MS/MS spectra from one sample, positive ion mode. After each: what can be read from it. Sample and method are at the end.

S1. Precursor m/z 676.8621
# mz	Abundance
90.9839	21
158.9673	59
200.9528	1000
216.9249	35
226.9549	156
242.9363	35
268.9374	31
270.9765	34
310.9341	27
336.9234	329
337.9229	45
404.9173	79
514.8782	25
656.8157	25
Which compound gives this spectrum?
Reads as inorganic or metal-containing ion. (p = 0.80). RT = 13.3 min

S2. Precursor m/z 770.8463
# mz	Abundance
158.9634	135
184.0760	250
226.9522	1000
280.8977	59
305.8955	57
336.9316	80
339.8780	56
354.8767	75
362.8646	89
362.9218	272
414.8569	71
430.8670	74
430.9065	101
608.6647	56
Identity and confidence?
Probably not a sample metabolite as such: salt cluster ion, C11H7O18F6Na10+. This scan alone may not settle the call. (p = 0.88). RT = 13.3 min

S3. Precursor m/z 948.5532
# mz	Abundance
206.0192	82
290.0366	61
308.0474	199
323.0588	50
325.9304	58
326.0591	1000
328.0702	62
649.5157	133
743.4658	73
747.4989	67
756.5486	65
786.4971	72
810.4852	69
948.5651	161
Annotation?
Ion formula probably C49H84NNaO13P+. (p = 0.53). RT = 13.2 min.
Annotated peaks: 206.0192: C4H10NNaO5P+; 328.0702: C15H16NNaO4P+; 948.5651: C49H84NNaO13P+ (precursor)

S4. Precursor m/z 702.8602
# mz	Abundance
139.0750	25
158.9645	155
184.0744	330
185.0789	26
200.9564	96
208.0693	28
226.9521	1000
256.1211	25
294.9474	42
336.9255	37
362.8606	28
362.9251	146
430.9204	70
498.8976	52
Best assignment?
Probably not a sample metabolite as such: salt cluster ion, C10H6O16F6Na9+. This scan alone may not settle the call. (p = 0.89). RT = 13.3 min

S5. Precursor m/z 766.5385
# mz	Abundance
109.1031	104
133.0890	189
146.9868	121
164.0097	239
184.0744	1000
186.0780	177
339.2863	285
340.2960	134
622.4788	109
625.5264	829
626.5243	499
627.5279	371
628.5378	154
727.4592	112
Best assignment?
Ion formula probably C43H77NO8P+. (p = 0.74). RT = 13.2 min.
Annotated peaks: 133.0890: C9H11N+•; 164.0097: C4H7NO4P+; 626.5243: C37H73NO4P+

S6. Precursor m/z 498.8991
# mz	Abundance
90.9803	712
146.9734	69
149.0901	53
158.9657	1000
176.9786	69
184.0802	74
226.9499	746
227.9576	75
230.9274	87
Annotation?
Probably not a sample metabolite as such: salt cluster ion, C7H3O10F6Na6+. (p = 0.96). RT = 13.3 min

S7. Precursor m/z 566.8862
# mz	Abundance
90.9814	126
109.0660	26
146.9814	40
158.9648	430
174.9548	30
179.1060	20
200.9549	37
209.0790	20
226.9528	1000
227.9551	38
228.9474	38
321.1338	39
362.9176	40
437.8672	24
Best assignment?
Reads as inorganic or metal-containing ion. (p = 0.80). RT = 13.3 min

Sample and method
Organism or sample type: Mus musculus
Instrument: maXis 4G
Treatment: glycocholic acid gavage
Extract: methanol-water (7:3)
Material: liver
Study: Bile acids gavage experiment
